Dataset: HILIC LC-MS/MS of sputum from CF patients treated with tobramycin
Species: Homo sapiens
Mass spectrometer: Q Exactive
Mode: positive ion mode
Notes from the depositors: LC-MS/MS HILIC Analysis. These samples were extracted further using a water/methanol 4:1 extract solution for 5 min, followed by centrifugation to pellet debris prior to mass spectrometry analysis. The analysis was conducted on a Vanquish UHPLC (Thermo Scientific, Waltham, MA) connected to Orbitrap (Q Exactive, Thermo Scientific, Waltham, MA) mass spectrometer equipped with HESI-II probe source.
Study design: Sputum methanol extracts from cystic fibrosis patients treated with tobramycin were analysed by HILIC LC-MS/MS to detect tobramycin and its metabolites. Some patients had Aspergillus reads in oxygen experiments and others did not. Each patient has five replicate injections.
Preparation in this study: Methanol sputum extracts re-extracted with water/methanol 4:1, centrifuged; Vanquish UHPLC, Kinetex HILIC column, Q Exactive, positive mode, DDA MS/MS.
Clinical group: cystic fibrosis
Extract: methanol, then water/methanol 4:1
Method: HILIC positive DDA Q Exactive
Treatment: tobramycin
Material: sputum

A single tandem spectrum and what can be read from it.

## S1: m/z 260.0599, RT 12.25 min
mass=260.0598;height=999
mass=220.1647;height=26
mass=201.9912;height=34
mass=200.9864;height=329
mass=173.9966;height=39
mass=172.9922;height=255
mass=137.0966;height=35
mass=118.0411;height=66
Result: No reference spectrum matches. Formula candidates: C12H16Cl2NO+, score 0.53. The first would be C12H15Cl2NO as [M+H]+. If C12H16Cl2NO+: fragments: 200.9864 C9H7Cl2O+, 172.9922 C8H7Cl2+, 137.0966 C9H13O+, 118.0411 C5H9ClN+. Losses from the precursor: C3H9N to 200.9864.
